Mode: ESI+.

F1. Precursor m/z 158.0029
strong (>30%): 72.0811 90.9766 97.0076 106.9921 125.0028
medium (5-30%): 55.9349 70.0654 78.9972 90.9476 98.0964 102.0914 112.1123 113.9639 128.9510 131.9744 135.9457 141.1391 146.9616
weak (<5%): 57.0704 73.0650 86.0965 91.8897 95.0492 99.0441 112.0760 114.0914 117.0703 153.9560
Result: Unknown. It comes off at 4.6 min.

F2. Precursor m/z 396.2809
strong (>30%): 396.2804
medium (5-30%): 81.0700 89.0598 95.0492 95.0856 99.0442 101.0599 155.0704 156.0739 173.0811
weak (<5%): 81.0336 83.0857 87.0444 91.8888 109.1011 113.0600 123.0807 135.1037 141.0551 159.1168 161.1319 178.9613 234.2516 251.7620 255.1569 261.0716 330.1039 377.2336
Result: Fragments with one fitting formula: 173.0811 C8H13O4+, 159.1168 C12H15+, 155.0704 C8H11O3+, 141.0551 C7H9O3+, 123.0807 C8H11O+, 113.0600 C6H9O2+, 109.1011 C8H13+, 101.0599 C5H9O2+, 99.0442 C5H7O2+, 95.0856 C7H11+, 95.0492 C6H7O+, 89.0598 C4H9O2+, 87.0444 C4H7O2+, 83.0857 C6H11+, 81.0700 C6H9+, 81.0336 C5H5O+. It comes off at 4.4 min.

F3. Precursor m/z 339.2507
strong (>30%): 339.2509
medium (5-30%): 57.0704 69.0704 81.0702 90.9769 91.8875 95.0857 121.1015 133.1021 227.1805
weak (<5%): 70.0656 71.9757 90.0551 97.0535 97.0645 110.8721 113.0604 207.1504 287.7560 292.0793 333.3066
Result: Fragments with one fitting formula: 121.1015 C9H13+, 113.0604 C6H9O2+, 97.0645 C6H9O+, 95.0857 C7H11+, 90.0551 C3H8NO2+, 81.0702 C6H9+, 70.0656 C4H8N+, 69.0704 C5H9+, 57.0704 C4H9+. It comes off at 4.6 min.

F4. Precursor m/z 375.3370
strong (>30%): 240.2321 [C15H30NO+]
medium (5-30%): 81.0701 [C6H9+] 95.0855 [C7H11+] 109.1014 [C8H13+] 161.1325 [C12H17+] 241.2355 357.2789 375.3368 [C24H43N2O+ (precursor)]
weak (<5%): 67.0545 83.0856 91.0542 91.8880 93.0700 97.0649 119.0856 121.1014 [C9H13+] 133.1015 135.1172 136.1126 147.1171 149.1325 169.1588 175.1488 189.1128 195.1386 215.1792 [C16H23+] 261.1849 358.2833
Result: [M]+ of C24H43N2O; a weak lead is benzyl-[3-(dodecanoylamino)propyl]-dimethylazanium, CCCCCCCCCCCC(=O)NCCC[N+](C)(C)Cc1ccccc1 or something close to it. Class: Benzene and substituted derivatives. It comes off at 4.6 min.
Structure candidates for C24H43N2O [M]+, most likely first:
  benzyl-[3-(dodecanoylamino)propyl]-dimethylazanium, CCCCCCCCCCCC(=O)NCCC[N+](C)(C)Cc1ccccc1 0.67
  not listed 0.33

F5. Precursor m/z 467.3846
strong (>30%): 84.0809 [C5H10N+] 130.0866 [C6H12NO2+] 189.1238 [C8H17N2O3+]
medium (5-30%): 81.0702 [C6H9+] 95.0857 [C7H11+] 126.0918 [C7H12NO+] 128.0711 [C6H10NO2+] 128.1072 [C7H14NO+] 147.1130 [C6H15N2O2+] 171.1130 [C8H15N2O2+] 172.0969 [C8H14NO3+] 190.1273 335.2573 415.3199 467.3841 [C27H51N2O4+ (precursor)]
weak (<5%): 67.0546 69.0703 91.8891 97.1013 99.0807 [C6H11O+] 119.0862 121.1016 123.0809 131.0903 133.0652 [C9H9O+] 149.0965 173.1007 459.7450
Result: Ion C27H51N2O4+, likely [M+H]+ of C27H50N2O4; structure open. Class: Carboxylic acids and derivatives. It comes off at 4.5 min.

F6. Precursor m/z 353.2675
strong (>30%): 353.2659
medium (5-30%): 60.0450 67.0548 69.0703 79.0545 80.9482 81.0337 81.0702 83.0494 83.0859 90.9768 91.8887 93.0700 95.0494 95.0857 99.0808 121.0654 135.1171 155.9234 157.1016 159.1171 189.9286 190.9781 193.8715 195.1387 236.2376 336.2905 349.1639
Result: Fragments with one fitting formula: 135.1171 C10H15+, 121.0654 C8H9O+, 99.0808 C6H11O+, 95.0857 C7H11+, 95.0494 C6H7O+, 93.0700 C7H9+, 83.0859 C6H11+, 83.0494 C5H7O+, 81.0702 C6H9+, 81.0337 C5H5O+, 79.0545 C6H7+, 69.0703 C5H9+, 67.0548 C5H7+, 60.0450 C2H6NO+. It comes off at 4.5 min.

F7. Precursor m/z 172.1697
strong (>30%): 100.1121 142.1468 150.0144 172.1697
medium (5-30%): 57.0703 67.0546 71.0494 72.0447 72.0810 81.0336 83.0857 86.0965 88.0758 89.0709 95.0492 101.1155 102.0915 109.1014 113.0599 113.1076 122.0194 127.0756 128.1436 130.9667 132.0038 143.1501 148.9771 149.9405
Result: Ion C10H22NO+, likely [M+H]+ of C10H21NO; structure open. It comes off at 4.5 min.

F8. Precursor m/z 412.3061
strong (>30%): 118.0501 [C4H8NO3+] 294.2428 [C18H32NO2+] 341.2840 359.2946 394.2956 [C23H40NO4+ loss of H2O]
medium (5-30%): 67.0545 [C5H7+] 72.0447 [C3H6NO+] 81.0700 [C6H9+] 85.0648 [C5H9O+] 91.8891 93.0699 [C7H9+] 95.0856 [C7H11+] 97.1012 [C7H13+] 99.0441 [C5H7O2+] 105.0700 [C8H9+] 107.0856 [C8H11+] 121.1017 [C9H13+] 133.1017 [C10H13+] 135.1172 [C10H15+] 147.1169 [C11H15+] 155.0705 [C8H11O3+] 173.0810 [C8H13O4+] 213.1638 [C16H21+] 248.2377 [C17H30N+] 295.2460 342.2874 360.2986 395.2982
Result: Ion C23H42NO5+, likely [M+H]+ of C23H41NO5; structure open. A better scan would help confirm this. It comes off at 4.4 min.

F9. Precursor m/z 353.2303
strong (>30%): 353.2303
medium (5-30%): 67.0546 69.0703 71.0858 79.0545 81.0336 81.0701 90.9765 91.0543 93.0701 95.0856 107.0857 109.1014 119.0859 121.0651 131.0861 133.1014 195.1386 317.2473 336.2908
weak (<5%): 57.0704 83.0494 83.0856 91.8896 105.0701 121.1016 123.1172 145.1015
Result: Fragments with one fitting formula: 145.1015 C11H13+, 133.1014 C10H13+, 131.0861 C10H11+, 123.1172 C9H15+, 121.1016 C9H13+, 121.0651 C8H9O+, 119.0859 C9H11+, 109.1014 C8H13+, 107.0857 C8H11+, 105.0701 C8H9+, 95.0856 C7H11+, 93.0701 C7H9+, 91.0543 C7H7+, 83.0856 C6H11+, 83.0494 C5H7O+, 81.0701 C6H9+, 81.0336 C5H5O+, 79.0545 C6H7+, 71.0858 C5H11+, 69.0703 C5H9+, 67.0546 C5H7+, 57.0704 C4H9+. It comes off at 4.5 min.

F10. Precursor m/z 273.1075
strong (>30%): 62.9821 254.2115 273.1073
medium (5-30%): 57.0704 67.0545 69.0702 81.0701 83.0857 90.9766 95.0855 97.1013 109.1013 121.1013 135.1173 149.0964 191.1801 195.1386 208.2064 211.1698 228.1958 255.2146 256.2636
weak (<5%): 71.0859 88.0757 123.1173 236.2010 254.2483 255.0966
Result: Fragments with one fitting formula: 121.1013 C9H13+, 95.0855 C7H11+, 83.0857 C6H11+, 81.0701 C6H9+, 69.0702 C5H9+, 67.0545 C5H7+, 57.0704 C4H9+. It comes off at 4.4 min.

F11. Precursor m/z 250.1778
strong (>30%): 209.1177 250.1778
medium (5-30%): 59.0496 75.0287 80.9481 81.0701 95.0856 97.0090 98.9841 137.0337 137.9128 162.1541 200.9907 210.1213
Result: Ion formula C13H25NNaO2+; adduct and structure open. This ion alone may not settle the call. It comes off at 4.6 min.

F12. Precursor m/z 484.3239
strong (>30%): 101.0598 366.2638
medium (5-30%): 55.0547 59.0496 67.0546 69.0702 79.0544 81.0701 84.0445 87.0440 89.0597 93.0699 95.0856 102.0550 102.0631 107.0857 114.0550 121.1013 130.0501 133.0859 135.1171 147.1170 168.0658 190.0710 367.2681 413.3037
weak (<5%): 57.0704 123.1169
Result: Candidate ion formulas, none certain: C24H47NNaO7+, score 0.08. Fragments with one fitting formula: 168.0658 C8H10NO3+, 147.1170 C11H15+, 135.1171 C10H15+, 133.0859 C6H13O3+, 130.0501 C5H8NO3+, 121.1013 C9H13+, 114.0550 C5H8NO2+, 107.0857 C8H11+, 102.0550 C4H8NO2+, 101.0598 C5H9O2+, 95.0856 C7H11+, 93.0699 C7H9+, 89.0597 C4H9O2+, 87.0440 C4H7O2+, 84.0445 C4H6NO+, 81.0701 C6H9+, 79.0544 C6H7+, 69.0702 C5H9+, 67.0546 C5H7+, 59.0496 C3H7O+, 55.0547 C4H7+. It comes off at 4.4 min.

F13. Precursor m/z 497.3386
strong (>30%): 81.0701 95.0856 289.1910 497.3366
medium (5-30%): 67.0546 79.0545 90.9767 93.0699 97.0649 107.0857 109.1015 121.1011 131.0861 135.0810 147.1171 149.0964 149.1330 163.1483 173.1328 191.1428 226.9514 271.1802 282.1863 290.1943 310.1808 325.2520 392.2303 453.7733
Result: Candidate ion formulas, none certain: C30H45N2O4+, score 0.15. Fragments with one fitting formula: 173.1328 C13H17+, 163.1483 C12H19+, 149.1330 C11H17+, 149.0964 C10H13O+, 147.1171 C11H15+, 135.0810 C9H11O+, 131.0861 C10H11+, 121.1011 C9H13+, 109.1015 C8H13+, 107.0857 C8H11+, 97.0649 C6H9O+, 95.0856 C7H11+, 93.0699 C7H9+, 81.0701 C6H9+, 79.0545 C6H7+, 67.0546 C5H7+. It comes off at 4.4 min.

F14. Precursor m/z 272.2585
strong (>30%): 272.2585 [C16H34NO2+ (precursor)]
medium (5-30%): 57.0703 [C4H9+] 58.0656 [C3H8N+] 104.0707 [C4H10NO2+]
weak (<5%): 62.9821 71.0858 [C5H11+] 85.1013 [C6H13+] 90.9767 95.0856 102.0550 105.0741 109.1013 135.1171 228.1962 236.2008 254.2116
Result: [M+H]+ of C16H33NO2; a weak lead is 2-(Dodecyldimethylammonio)acetate, CCCCCCCCCCCC[N+](C)(C)CC(=O)[O-] or something close to it. Class: Carboxylic acids and derivatives. It comes off at 4.4 min.
Structure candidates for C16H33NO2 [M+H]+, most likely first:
  2-(Dodecyldimethylammonio)acetate, CCCCCCCCCCCC[N+](C)(C)CC(=O)[O-] 0.68
  not listed 0.32

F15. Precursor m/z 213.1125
strong (>30%): 73.0650 [C4H9O+] 88.0758 95.0856 [C7H11+] 139.0394 [C7H7O3+ loss of C4H10O] 141.0549 [C7H9O3+ loss of C4H8O] 213.1127 [C11H17O4+ (precursor)]
medium (5-30%): 59.0496 [C3H7O+] 67.0546 [C5H7+] 69.0702 [C5H9+] 81.0336 [C5H5O+] 81.0701 [C6H9+] 83.0856 [C6H11+] 93.0700 [C7H9+] 95.0493 [C6H7O+] 97.0649 [C6H9O+] 100.1121 102.0009 107.0857 [C8H11+] 109.0286 [C6H5O2+] 109.1014 [C8H13+] 121.0651 [C8H9O+ loss of C3H8O3] 121.1015 [C9H13+ loss of C2H4O4] 124.0523 [C7H8O2+•] 125.0601 [C7H9O2+ loss of C4H8O2] 133.1016 [C10H13+ loss of CH4O4] 135.1172 [C10H15+ loss of CH2O4] 137.0965 [C9H13O+ loss of C2H4O3] 161.1326
Result: Ion C11H17O4+, likely [M+H]+ of C11H16O4; structure open. It comes off at 4.6 min.

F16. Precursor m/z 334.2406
strong (>30%): 60.0448 [C2H6NO+] 81.0700 [C6H9+] 252.2319 [C16H30NO+ loss of CH6O2S] 270.2428 [C16H32NO2+ loss of CH4OS]
medium (5-30%): 67.0546 [C5H7+] 69.0702 [C5H9+] 71.0494 [C4H7O+] 71.0858 [C5H11+] 81.0337 [C5H5O+] 83.0857 [C6H11+] 90.9766 93.0699 [C7H9+] 95.0856 [C7H11+] 97.0648 [C6H9O+] 107.0491 [C7H7O+] 107.0856 [C8H11+] 109.1014 [C8H13+] 117.0701 [C9H9+] 121.1013 [C9H13+] 123.0806 [C8H11O+] 131.0858 [C10H11+] 135.1172 [C10H15+] 152.0740 [C5H14NO2S+] 159.1171 [C12H15+] 236.2376 [C16H30N+ loss of CH6O3S] 271.2462 316.2303 [C17H34NO2S+ loss of H2O] 317.2476
Result: Tentative composition C17H36NO3S+. This ion alone may not settle the call. It comes off at 4.5 min.

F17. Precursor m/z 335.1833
strong (>30%): 335.1831 [C17H28NaO5+ (precursor)]
medium (5-30%): 67.0545 [C5H7+] 79.0544 [C6H7+] 81.0336 [C5H5O+] 81.0701 [C6H9+] 83.0493 [C5H7O+] 83.0857 [C6H11+] 90.9767 91.0542 [C7H7+] 95.0856 [C7H11+] 97.0648 [C6H9O+] 105.0700 [C8H9+] 109.1014 [C8H13+] 121.1015 [C9H13+] 124.9523 133.1016 [C10H13+] 135.1169 [C10H15+] 307.0827
weak (<5%): 71.9790 91.8896 93.0700 [C7H9+] 107.0857 [C8H11+] 113.0599 [C6H9O2+] 123.0808 [C8H11O+] 153.1273 [C10H17O+] 245.3017 292.1233 318.3311
Result: Tentative composition C17H28NaO5+. This ion alone may not settle the call. It comes off at 4.4 min.

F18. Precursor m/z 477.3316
strong (>30%): 141.0662 [C6H9N2O2+] 477.3325 [C27H45N2O5+ (precursor)]
medium (5-30%): 81.0701 [C6H9+] 95.0856 [C7H11+] 142.0695 417.3117 [C25H41N2O3+ loss of C2H4O2]
weak (<5%): 53.0365 55.0548 67.0546 69.0702 85.0285 93.0699 95.0493 99.0802 109.1015 113.0598 119.0856 135.1171 149.0964 [C10H13O+] 165.0912 175.1121 189.1277 418.3156
Result: Tentative composition C27H45N2O5+. A better scan would help confirm this. It comes off at 4.5 min.

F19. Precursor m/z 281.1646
strong (>30%): 225.1023 [C14H13N2O+ loss of C4H8] 239.1178 [C15H15N2O+ loss of C3H6] 281.1648 [C18H21N2O+ (precursor)]
medium (5-30%): 61.8956 67.0545 [C5H7+] 69.0702 [C5H9+] 72.9500 79.0546 [C6H7+] 81.0700 [C6H9+] 83.0857 [C6H11+] 86.0965 [C5H12N+] 95.0855 [C7H11+] 109.1014 [C8H13+] 123.0803 [C8H11O+] 123.1174 [C9H15+] 133.1015 [C10H13+] 135.1169 [C10H15+] 144.9266 146.0603 [C9H8NO+] 149.0962 [C10H13O+] 188.1069 [C12H14NO+ loss of C6H7N] 216.9508 226.1059 238.1107 [C15H14N2O+•] 240.1223 241.2542 264.1936 272.3323
Result: Tentative composition C18H21N2O+. It comes off at 4.5 min.

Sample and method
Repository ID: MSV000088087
